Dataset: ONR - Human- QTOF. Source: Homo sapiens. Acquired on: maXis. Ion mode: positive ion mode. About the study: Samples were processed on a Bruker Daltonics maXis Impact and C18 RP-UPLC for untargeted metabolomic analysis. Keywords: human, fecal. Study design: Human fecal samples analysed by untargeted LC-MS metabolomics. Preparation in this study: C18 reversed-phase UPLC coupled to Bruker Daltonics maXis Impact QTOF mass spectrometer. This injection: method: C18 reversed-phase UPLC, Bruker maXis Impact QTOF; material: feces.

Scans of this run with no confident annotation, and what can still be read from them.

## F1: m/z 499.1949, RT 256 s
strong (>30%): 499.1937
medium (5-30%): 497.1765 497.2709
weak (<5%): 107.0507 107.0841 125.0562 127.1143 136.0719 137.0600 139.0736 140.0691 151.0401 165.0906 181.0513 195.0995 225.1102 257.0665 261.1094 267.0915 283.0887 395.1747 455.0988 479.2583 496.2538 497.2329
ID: Ion formula probably C25H32NaO9+. This ion alone may not settle the call.

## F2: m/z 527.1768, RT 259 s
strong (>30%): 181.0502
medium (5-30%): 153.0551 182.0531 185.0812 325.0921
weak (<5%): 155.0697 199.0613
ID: Tentatively COc1cc(C(=O)OCC2OC(Oc3cc(OC)c(OC)c(OC)c3)C(O)C(O)C2O)cc(OC)c1O or a related isomer (C24H30O13, [M+H]+).
Peaks: 325.0921: C15H17O8+ | 199.0613: C9H11O5+ | 185.0812: C9H13O4+ | 181.0502: C9H9O4+ | 153.0551: C8H9O3+
Ranked candidates for C24H30O13 [M+H]+: COc1cc(C(=O)OCC2OC(Oc3cc(OC)c(OC)c(OC)c3)C(O)C(O)C2O)cc(OC)c1O (0.12) | COc1cc(OC)c(OC2OC(COC(=O)c3cc(OC)c(O)c(OC)c3)C(O)C(O)C2O)c(OC)c1 (in silico) (0.04) | something else (0.84)

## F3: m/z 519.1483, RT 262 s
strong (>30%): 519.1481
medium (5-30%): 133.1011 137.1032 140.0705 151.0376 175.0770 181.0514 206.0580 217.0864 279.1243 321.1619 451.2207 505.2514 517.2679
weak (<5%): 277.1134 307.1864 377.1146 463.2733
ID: Composition C23H28NaO12+; not identified further. This ion alone may not settle the call.

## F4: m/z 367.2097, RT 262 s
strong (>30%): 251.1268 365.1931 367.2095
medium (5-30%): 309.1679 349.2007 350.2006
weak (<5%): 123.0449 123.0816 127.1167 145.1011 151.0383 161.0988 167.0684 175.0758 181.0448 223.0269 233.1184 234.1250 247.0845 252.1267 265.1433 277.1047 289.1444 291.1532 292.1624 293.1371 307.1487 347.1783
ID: Ion formula probably C18H32NaO6+.
Peaks: 367.2095: C18H32NaO6+ precursor | 349.2007: C18H30NaO5+ | 309.1679: C15H26NaO5+ | 293.1371: C14H22NaO5+ | 251.1268: C12H20NaO4+ | 175.0758: C11H11O2+ | 167.0684: C7H12NaO3+ | 145.1011: C11H13+ | 123.0816: C8H11O+ | 123.0449: C7H7O2+

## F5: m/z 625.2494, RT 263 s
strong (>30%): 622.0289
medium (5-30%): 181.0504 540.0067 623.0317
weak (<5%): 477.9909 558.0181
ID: Ion formula probably C30H41O14+. This scan alone may not settle the call. Some main peaks are unassigned, so the spectrum may be mixed.

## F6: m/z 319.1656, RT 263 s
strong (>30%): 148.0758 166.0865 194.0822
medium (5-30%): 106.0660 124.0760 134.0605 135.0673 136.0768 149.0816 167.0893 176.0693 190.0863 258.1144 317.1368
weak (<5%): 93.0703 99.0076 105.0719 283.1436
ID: C17H23N2O4+; most likely C17H22N2O4 as [M+H]+. No structure assigned.
Peaks: 283.1436: C17H19N2O2+ | 258.1144: C15H16NO3+ | 194.0822: C10H12NO3+ | 190.0863: C11H12NO2+ | 166.0865: C9H12NO2+ | 148.0758: C9H10NO+ | 136.0768: C8H10NO+ | 134.0605: C8H8NO+ | 124.0760: C7H10NO+ | 106.0660: C7H8N+ | 99.0076: C4H3O3+ | 93.0703: C7H9+

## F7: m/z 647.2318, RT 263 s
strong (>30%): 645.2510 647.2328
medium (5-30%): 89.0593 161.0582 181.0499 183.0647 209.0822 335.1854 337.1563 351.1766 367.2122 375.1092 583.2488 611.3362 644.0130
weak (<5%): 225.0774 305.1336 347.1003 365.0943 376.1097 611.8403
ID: Ion formula probably C30H40NaO14+. This ion alone may not settle the call.

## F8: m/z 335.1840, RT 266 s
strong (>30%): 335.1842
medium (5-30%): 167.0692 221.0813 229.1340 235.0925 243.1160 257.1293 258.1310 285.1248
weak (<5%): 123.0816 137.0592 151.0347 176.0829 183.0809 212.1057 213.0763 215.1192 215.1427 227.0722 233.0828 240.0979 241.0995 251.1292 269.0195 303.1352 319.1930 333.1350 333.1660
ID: Ion formula probably C17H28NaO5+. This scan alone may not settle the call.
